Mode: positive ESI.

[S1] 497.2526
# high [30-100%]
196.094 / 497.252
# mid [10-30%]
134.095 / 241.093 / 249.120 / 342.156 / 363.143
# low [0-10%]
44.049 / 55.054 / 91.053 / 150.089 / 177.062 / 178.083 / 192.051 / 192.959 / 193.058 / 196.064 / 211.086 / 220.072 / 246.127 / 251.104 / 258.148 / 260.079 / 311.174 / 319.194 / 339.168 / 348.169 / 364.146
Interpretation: Tentatively Aspergillamide B, CC(=O)NC(CC(C)C)C(=O)N(C)C(Cc1ccccc1)C(=O)NC=Cc1c[nH]c2ccccc12 or a related isomer (C28H34N4O3, [M+Na]+). Estimated probability 0.61. Retention time: 10.4 min.
Candidates for C28H34N4O3 [M+Na]+, with the chance of each: Aspergillamide B, CC(=O)NC(CC(C)C)C(=O)N(C)C(Cc1ccccc1)C(=O)NC=Cc1c[nH]c2ccccc12 (0.61); CCC(C)C(NC(C)=O)C(=O)N(C)C(Cc1ccccc1)C(=O)NC=Cc1c[nH]c2ccccc12 (0.07); other (0.32)
Peak formulas, by exact mass: 497.252 precursor; 342.156 C20H21N3NaO+ loss of C8H13NO2; 339.168 C18H24N2NaO3+ loss of C10H10N2; 319.194 C22H25NO+•; 260.079 C14H11N3NaO+; 258.148 C16H20NO2+; 251.104 C15H16NaO2+; 249.120 C11H18N2NaO3+; 246.127 C18H16N+; 211.086 C13H11N2O+; 196.094 C8H15NNaO3+; 193.058 C7H10N2NaO3+; 178.083 C8H13NNaO2+; 150.089 C7H13NNaO+; 91.053 C7H7+; 55.054 C4H7+; 44.049 C2H6N+

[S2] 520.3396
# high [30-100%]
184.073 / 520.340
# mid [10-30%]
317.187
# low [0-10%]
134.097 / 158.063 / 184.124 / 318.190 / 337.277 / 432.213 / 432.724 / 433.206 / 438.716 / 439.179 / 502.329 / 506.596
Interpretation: A weak lead: LPC 18:2, C26H50NO7P, [M+H]+. Estimated probability 0.65. Retention time: 10.3 min.
Peak formulas, by exact mass: 520.340 precursor; 502.329 C26H49NO6P+ loss of H2O; 317.187 C16H30O4P+; 184.073 C5H15NO4P+; 134.097 C9H12N+

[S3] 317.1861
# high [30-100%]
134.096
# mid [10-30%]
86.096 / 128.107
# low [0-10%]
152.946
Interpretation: Tentative composition C18H25N2O3+. Estimated probability 0.89. Retention time: 10.4 min.
Candidates for C18H26N2O4 [M+H-H2O]+, with the chance of each: Simplicilliumtide H, CCC(C)C(NC(C)=O)C(=O)N(C)C(Cc1ccccc1)C(=O)O (0.34); CC(=O)NC(CC(C)C)C(=O)N(C)C(Cc1ccccc1)C(=O)O (in silico) (0.06); other (0.60)
Peak formulas, by exact mass: 134.096 C9H12N+ loss of C9H13NO3; 128.107 C7H14NO+ loss of C11H11NO2; 86.096 C5H12N+

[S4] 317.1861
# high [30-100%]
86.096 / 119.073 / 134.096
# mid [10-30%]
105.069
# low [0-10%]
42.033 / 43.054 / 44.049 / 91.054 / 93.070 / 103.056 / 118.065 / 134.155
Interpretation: Tentative composition C18H25N2O3+. A better scan would help confirm this. Estimated probability 0.87. Retention time: 10.3 min.
Candidates for C18H26N2O4 [M+H-H2O]+, with the chance of each: Simplicilliumtide H, CCC(C)C(NC(C)=O)C(=O)N(C)C(Cc1ccccc1)C(=O)O (0.28); CC(=O)NC(CC(C)C)C(=O)N(C)C(Cc1ccccc1)C(=O)O (in silico) (0.04); other (0.68)
Peak formulas, by exact mass: 134.096 C9H12N+ loss of C9H13NO3; 119.073 C8H9N+•; 105.069 C8H9+; 86.096 C5H12N+; 42.033 C2H4N+

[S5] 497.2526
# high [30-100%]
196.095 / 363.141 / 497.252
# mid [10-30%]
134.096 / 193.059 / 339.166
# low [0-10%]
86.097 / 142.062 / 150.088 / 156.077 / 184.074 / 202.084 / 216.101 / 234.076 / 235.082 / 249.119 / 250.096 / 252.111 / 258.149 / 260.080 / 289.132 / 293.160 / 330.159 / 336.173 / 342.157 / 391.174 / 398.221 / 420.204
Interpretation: Tentatively Aspergillamide B, CC(=O)NC(CC(C)C)C(=O)N(C)C(Cc1ccccc1)C(=O)NC=Cc1c[nH]c2ccccc12 or a related isomer (C28H34N4O3, [M+Na]+). Estimated probability 0.62. Retention time: 10.3 min.
Candidates for C28H34N4O3 [M+Na]+, with the chance of each: Aspergillamide B, CC(=O)NC(CC(C)C)C(=O)N(C)C(Cc1ccccc1)C(=O)NC=Cc1c[nH]c2ccccc12 (0.62); CCC(C)C(NC(C)=O)C(=O)N(C)C(Cc1ccccc1)C(=O)NC=Cc1c[nH]c2ccccc12 (0.07); other (0.31)
Peak formulas, by exact mass: 497.252 precursor; 420.204 C26H27N3NaO+ loss of C2H7NO2; 363.141 C18H20N4NaO3+ loss of C10H14; 342.157 C20H21N3NaO+ loss of C8H13NO2; 339.166 C18H24N2NaO3+ loss of C10H10N2; 330.159 C21H20N3O+ loss of C7H14NNaO2; 293.160 C14H21N4O3+; 258.149 C16H20NO2+; 252.111 C13H15N3NaO+; 250.096 C15H12N3O+; 249.119 C11H18N2NaO3+; 235.082 C10H11N4O3+; 216.101 C13H14NO2+; 202.084 C10H13NNaO2+; 196.095 C8H15NNaO3+; 193.059 C7H10N2NaO3+; 184.074 C10H11NNaO+; 142.062 C8H9NNa+; 134.096 C9H12N+; 86.097 C5H12N+

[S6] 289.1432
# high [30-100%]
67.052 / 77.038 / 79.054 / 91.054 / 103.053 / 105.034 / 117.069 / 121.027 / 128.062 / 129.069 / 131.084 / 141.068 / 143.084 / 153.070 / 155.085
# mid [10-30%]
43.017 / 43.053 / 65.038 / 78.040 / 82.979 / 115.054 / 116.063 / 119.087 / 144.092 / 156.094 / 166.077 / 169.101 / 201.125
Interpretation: Ion C17H21O4+, likely [M+H]+ of C17H20O4; structure open. Estimated probability 0.80. Retention time: 10.2 min.
Peak formulas, by exact mass: 169.101 C13H13+ loss of C4H8O4; 166.077 C13H10+•; 156.094 C12H12+•; 155.085 C12H11+ loss of C5H10O4; 153.070 C12H9+ loss of C5H12O4; 129.069 C10H9+ loss of C7H12O4; 128.062 C10H8+•; 117.069 C9H9+ loss of C8H12O4; 115.054 C9H7+ loss of C8H14O4; 105.034 C7H5O+ loss of C10H16O3; 91.054 C7H7+ loss of C10H14O4; 79.054 C6H7+; 77.038 C6H5+; 65.038 C5H5+; 43.017 C2H3O+

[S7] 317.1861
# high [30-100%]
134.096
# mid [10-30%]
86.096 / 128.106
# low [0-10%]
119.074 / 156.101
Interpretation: Tentative composition C18H25N2O3+. Likely class: Carboxylic acids and derivatives. Estimated probability 0.89. Retention time: 10.3 min.
Candidates for C18H26N2O4 [M+H-H2O]+, with the chance of each: Simplicilliumtide H, CCC(C)C(NC(C)=O)C(=O)N(C)C(Cc1ccccc1)C(=O)O (0.34); CC(=O)NC(CC(C)C)C(=O)N(C)C(Cc1ccccc1)C(=O)O (in silico) (0.06); other (0.60)
Peak formulas, by exact mass: 134.096 C9H12N+ loss of C9H13NO3; 128.106 C7H14NO+ loss of C11H11NO2; 86.096 C5H12N+

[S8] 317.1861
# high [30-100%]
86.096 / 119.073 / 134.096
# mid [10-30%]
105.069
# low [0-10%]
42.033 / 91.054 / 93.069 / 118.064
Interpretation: Tentative composition C18H25N2O3+. A better scan would help confirm this. Estimated probability 0.87. Retention time: 10.2 min.
Candidates for C18H26N2O4 [M+H-H2O]+, with the chance of each: Simplicilliumtide H, CCC(C)C(NC(C)=O)C(=O)N(C)C(Cc1ccccc1)C(=O)O (0.28); CC(=O)NC(CC(C)C)C(=O)N(C)C(Cc1ccccc1)C(=O)O (in silico) (0.04); other (0.68)
Peak formulas, by exact mass: 134.096 C9H12N+ loss of C9H13NO3; 119.073 C8H9N+•; 105.069 C8H9+; 93.069 C7H9+; 86.096 C5H12N+

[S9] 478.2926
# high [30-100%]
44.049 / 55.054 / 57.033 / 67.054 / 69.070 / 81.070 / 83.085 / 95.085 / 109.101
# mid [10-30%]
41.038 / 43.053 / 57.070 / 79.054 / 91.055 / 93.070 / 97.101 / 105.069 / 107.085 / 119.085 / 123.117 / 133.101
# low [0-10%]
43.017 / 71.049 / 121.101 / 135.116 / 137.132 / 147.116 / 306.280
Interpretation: Ion C23H45NO7P+, likely [M+H]+ of C23H44NO7P; structure open. Likely class: Glycerophospholipids. Estimated probability 0.89. Retention time: 10.2 min.
Peak formulas, by exact mass: 147.116 C11H15+; 137.132 C10H17+; 135.116 C10H15+; 133.101 C10H13+; 123.117 C9H15+; 121.101 C9H13+; 119.085 C9H11+; 109.101 C8H13+; 107.085 C8H11+; 105.069 C8H9+; 97.101 C7H13+; 95.085 C7H11+; 93.070 C7H9+; 91.055 C7H7+; 83.085 C6H11+; 81.070 C6H9+; 79.054 C6H7+; 71.049 C4H7O+; 69.070 C5H9+; 67.054 C5H7+; 57.070 C4H9+; 57.033 C3H5O+; 55.054 C4H7+; 44.049 C2H6N+; 43.053 C3H7+; 43.017 C2H3O+; 41.038 C3H5+

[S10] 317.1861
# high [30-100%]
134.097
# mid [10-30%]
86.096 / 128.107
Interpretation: Tentative composition C18H25N2O3+. Likely class: Carboxylic acids and derivatives. Estimated probability 0.89. Retention time: 10.3 min.
Candidates for C18H26N2O4 [M+H-H2O]+, with the chance of each: Simplicilliumtide H, CCC(C)C(NC(C)=O)C(=O)N(C)C(Cc1ccccc1)C(=O)O (0.34); CC(=O)NC(CC(C)C)C(=O)N(C)C(Cc1ccccc1)C(=O)O (in silico) (0.06); other (0.60)
Peak formulas, by exact mass: 134.097 C9H12N+ loss of C9H13NO3; 128.107 C7H14NO+ loss of C11H11NO2; 86.096 C5H12N+

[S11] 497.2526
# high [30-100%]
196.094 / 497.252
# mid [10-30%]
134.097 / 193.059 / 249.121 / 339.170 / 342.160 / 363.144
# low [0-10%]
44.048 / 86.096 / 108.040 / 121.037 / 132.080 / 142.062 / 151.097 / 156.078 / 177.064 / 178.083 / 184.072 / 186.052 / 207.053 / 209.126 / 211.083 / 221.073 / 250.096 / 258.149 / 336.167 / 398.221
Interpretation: Tentatively Aspergillamide B, CC(=O)NC(CC(C)C)C(=O)N(C)C(Cc1ccccc1)C(=O)NC=Cc1c[nH]c2ccccc12 or a related isomer (C28H34N4O3, [M+Na]+). Estimated probability 0.64. Retention time: 10.2 min.
Candidates for C28H34N4O3 [M+Na]+, with the chance of each: Aspergillamide B, CC(=O)NC(CC(C)C)C(=O)N(C)C(Cc1ccccc1)C(=O)NC=Cc1c[nH]c2ccccc12 (0.64); CCC(C)C(NC(C)=O)C(=O)N(C)C(Cc1ccccc1)C(=O)NC=Cc1c[nH]c2ccccc12 (0.07); other (0.29)
Peak formulas, by exact mass: 497.252 precursor; 342.160 C22H20N3O+ loss of C6H14NNaO2; 336.167 C18H23N3NaO2+ loss of C10H11NO; 258.149 C16H20NO2+; 250.096 C15H12N3O+; 249.121 C11H18N2NaO3+; 209.126 C9H18N2NaO2+; 207.053 C11H8N2NaO+; 196.094 C8H15NNaO3+; 193.059 C7H10N2NaO3+; 186.052 C9H9NNaO2+; 178.083 C8H13NNaO2+; 177.064 C7H10N2NaO2+; 156.078 C9H11NNa+; 151.097 C7H11N4+; 142.062 C8H9NNa+; 134.097 C9H12N+; 121.037 C4H6N2NaO+; 86.096 C5H12N+

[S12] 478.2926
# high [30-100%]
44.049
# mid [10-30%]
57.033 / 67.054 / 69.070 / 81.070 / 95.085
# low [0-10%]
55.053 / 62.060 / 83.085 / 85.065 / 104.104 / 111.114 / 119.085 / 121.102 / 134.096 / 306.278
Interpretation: Ion C23H45NO7P+, likely [M+H]+ of C23H44NO7P; structure open. Estimated probability 0.97. Retention time: 10.4 min.
Peak formulas, by exact mass: 134.096 C9H12N+; 121.102 C9H13+; 95.085 C7H11+; 81.070 C6H9+; 69.070 C5H9+; 67.054 C5H7+; 62.060 C2H8NO+; 57.033 C3H5O+; 55.053 C4H7+; 44.049 C2H6N+

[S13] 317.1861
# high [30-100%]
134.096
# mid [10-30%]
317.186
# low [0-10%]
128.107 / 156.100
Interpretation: Tentative composition C18H25N2O3+. Likely class: Carboxylic acids and derivatives. Estimated probability 0.89. Retention time: 10.4 min.
Candidates for C18H26N2O4 [M+H-H2O]+, with the chance of each: Simplicilliumtide H, CCC(C)C(NC(C)=O)C(=O)N(C)C(Cc1ccccc1)C(=O)O (0.34); CC(=O)NC(CC(C)C)C(=O)N(C)C(Cc1ccccc1)C(=O)O (in silico) (0.06); other (0.60)
Peak formulas, by exact mass: 317.186 precursor; 134.096 C9H12N+ loss of C9H13NO3; 128.107 C7H14NO+ loss of C11H11NO2

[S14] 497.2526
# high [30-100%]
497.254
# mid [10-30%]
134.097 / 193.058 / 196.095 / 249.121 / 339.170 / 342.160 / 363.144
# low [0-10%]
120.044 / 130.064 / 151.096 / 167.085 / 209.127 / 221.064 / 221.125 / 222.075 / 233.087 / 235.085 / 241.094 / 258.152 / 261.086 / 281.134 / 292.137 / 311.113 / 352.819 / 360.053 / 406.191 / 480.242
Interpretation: Tentatively Aspergillamide B, CC(=O)NC(CC(C)C)C(=O)N(C)C(Cc1ccccc1)C(=O)NC=Cc1c[nH]c2ccccc12 or a related isomer (C28H34N4O3, [M+Na]+). Estimated probability 0.60. Retention time: 10.4 min.
Candidates for C28H34N4O3 [M+Na]+, with the chance of each: Aspergillamide B, CC(=O)NC(CC(C)C)C(=O)N(C)C(Cc1ccccc1)C(=O)NC=Cc1c[nH]c2ccccc12 (0.60); CCC(C)C(NC(C)=O)C(=O)N(C)C(Cc1ccccc1)C(=O)NC=Cc1c[nH]c2ccccc12 (0.07); other (0.33)
Peak formulas, by exact mass: 497.254 precursor; 406.191 C27H24N3O+ loss of CH10NNaO2; 363.144 C20H19N4O3+ loss of C8H15Na; 342.160 C22H20N3O+ loss of C6H14NNaO2; 311.113 C16H15N4O3+ loss of C12H19Na; 261.086 C14H12N3NaO+•; 249.121 C11H18N2NaO3+; 241.094 C12H14N2NaO2+; 235.085 C15H11N2O+; 221.125 C10H18N2NaO2+; 221.064 C7H10N4NaO3+; 209.127 C11H17N2O2+; 196.095 C8H12N4O2+•; 193.058 C7H10N2NaO3+; 167.085 C13H11+; 151.096 C5H12N4Na+; 134.097 C9H12N+; 120.044 C7H6NO+

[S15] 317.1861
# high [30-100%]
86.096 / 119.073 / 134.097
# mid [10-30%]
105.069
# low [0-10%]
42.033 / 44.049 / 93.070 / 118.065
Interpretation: Tentative composition C18H25N2O3+. A better scan would help confirm this. Estimated probability 0.87. Retention time: 10.3 min.
Candidates for C18H26N2O4 [M+H-H2O]+, with the chance of each: Simplicilliumtide H, CCC(C)C(NC(C)=O)C(=O)N(C)C(Cc1ccccc1)C(=O)O (0.28); CC(=O)NC(CC(C)C)C(=O)N(C)C(Cc1ccccc1)C(=O)O (in silico) (0.04); other (0.68)
Peak formulas, by exact mass: 134.097 C9H12N+ loss of C9H13NO3; 119.073 C8H9N+•; 105.069 C8H9+; 93.070 C7H9+; 86.096 C5H12N+; 44.049 C2H6N+; 42.033 C2H4N+

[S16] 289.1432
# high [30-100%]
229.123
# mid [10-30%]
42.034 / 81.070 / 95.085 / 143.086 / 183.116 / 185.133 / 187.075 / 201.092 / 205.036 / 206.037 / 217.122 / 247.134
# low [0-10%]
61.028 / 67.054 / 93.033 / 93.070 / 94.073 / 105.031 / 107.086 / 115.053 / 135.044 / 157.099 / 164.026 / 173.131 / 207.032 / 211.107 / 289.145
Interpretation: Ion C17H21O4+, likely [M+H]+ of C17H20O4; structure open. Estimated probability 0.81. Retention time: 10.2 min.
Candidates for C17H20O4 [M+H]+, with the chance of each: C=C1C(=O)OC2C1CCC(=C)C1CC(OC(C)=O)C(=C)C12 (0.11); C=C1C(OC(C)=O)CCC2(C)C=C3OC(=O)C(C)=C3CC12 (0.06); Chloranthalactone C, CC(=O)OCC1C2CC2C2(C)C=C3OC(=O)C(C)=C3CC12 (0.05); other (0.78)
Peak formulas, by exact mass: 289.145 precursor; 247.134 C15H19O3+ loss of C2H2O; 229.123 C15H17O2+ loss of C2H4O2; 217.122 C14H17O2+ loss of C3H4O2; 201.092 C13H13O2+ loss of C4H8O2; 187.075 C12H11O2+ loss of C5H10O2; 185.133 C14H17+ loss of C3H4O4; 183.116 C14H15+ loss of C3H6O4; 173.131 C13H17+ loss of C4H4O4; 143.086 C11H11+ loss of C6H10O4; 135.044 C8H7O2+ loss of C9H14O2; 115.053 C9H7+ loss of C8H14O4; 107.086 C8H11+ loss of C9H10O4; 95.085 C7H11+ loss of C10H10O4; 93.070 C7H9+ loss of C10H12O4; 93.033 C6H5O+ loss of C11H16O3; 81.070 C6H9+; 67.054 C5H7+; 61.028 C2H5O2+

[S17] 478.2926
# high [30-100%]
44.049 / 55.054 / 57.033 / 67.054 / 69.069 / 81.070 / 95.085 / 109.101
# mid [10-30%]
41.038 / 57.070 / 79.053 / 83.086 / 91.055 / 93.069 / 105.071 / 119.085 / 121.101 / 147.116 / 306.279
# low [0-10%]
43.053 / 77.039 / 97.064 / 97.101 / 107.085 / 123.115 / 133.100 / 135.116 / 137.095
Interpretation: Ion C23H45NO7P+, likely [M+H]+ of C23H44NO7P; structure open. Estimated probability 0.89. Retention time: 10.2 min.
Peak formulas, by exact mass: 306.279 C20H36NO+ loss of C3H9O6P; 147.116 C11H15+; 137.095 C9H13O+; 135.116 C10H15+; 121.101 C9H13+; 119.085 C9H11+; 109.101 C8H13+; 107.085 C8H11+; 105.071 C8H9+; 97.101 C7H13+; 97.064 C6H9O+; 95.085 C7H11+; 93.069 C7H9+; 91.055 C7H7+; 83.086 C6H11+; 81.070 C6H9+; 79.053 C6H7+; 77.039 C6H5+; 69.069 C5H9+; 67.054 C5H7+; 57.070 C4H9+; 57.033 C3H5O+; 55.054 C4H7+; 44.049 C2H6N+; 41.038 C3H5+

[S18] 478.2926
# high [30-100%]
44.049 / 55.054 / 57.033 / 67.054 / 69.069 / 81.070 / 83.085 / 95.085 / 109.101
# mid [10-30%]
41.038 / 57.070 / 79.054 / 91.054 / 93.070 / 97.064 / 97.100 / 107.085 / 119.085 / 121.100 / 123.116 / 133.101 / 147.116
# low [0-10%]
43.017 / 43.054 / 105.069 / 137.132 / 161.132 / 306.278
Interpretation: Ion C23H45NO7P+, likely [M+H]+ of C23H44NO7P; structure open. Estimated probability 0.89. Retention time: 10.2 min.
Peak formulas, by exact mass: 306.278 C20H36NO+ loss of C3H9O6P; 161.132 C12H17+; 147.116 C11H15+; 137.132 C10H17+; 133.101 C10H13+; 123.116 C9H15+; 119.085 C9H11+; 109.101 C8H13+; 107.085 C8H11+; 105.069 C8H9+; 97.100 C7H13+; 97.064 C6H9O+; 95.085 C7H11+; 93.070 C7H9+; 91.054 C7H7+; 83.085 C6H11+; 81.070 C6H9+; 79.054 C6H7+; 69.069 C5H9+; 67.054 C5H7+; 57.070 C4H9+; 57.033 C3H5O+; 55.054 C4H7+; 44.049 C2H6N+; 43.054 C3H7+; 43.017 C2H3O+; 41.038 C3H5+

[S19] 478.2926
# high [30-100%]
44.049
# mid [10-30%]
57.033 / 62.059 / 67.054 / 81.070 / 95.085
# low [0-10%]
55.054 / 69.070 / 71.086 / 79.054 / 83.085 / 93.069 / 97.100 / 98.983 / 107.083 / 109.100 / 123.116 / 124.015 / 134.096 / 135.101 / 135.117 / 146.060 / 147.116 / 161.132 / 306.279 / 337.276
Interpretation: Ion C23H45NO7P+, likely [M+H]+ of C23H44NO7P; structure open. Likely class: Glycerophospholipids. Estimated probability 0.97. Retention time: 10.4 min.
Peak formulas, by exact mass: 306.279 C20H36NO+ loss of C3H9O6P; 146.060 C9H8NO+; 134.096 C9H12N+; 98.983 H4O4P+; 95.085 C7H11+; 93.069 C7H9+; 83.085 C6H11+; 81.070 C6H9+; 69.070 C5H9+; 67.054 C5H7+; 62.059 C2H8NO+; 57.033 C3H5O+; 55.054 C4H7+; 44.049 C2H6N+

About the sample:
Sample origin: Aspergillus section Flavi
Mass spectrometer: Agilent Quadrupole Time-of-Flight LC/MS
Study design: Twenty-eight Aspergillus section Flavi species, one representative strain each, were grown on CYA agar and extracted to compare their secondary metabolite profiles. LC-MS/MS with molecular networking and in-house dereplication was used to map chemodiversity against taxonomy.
This injection: medium: Czapek yeast agar (CYA); material: agar culture plugs; time: 7 days; extract: isopropanol:ethyl acetate (1:3) with 1% formic acid
Project: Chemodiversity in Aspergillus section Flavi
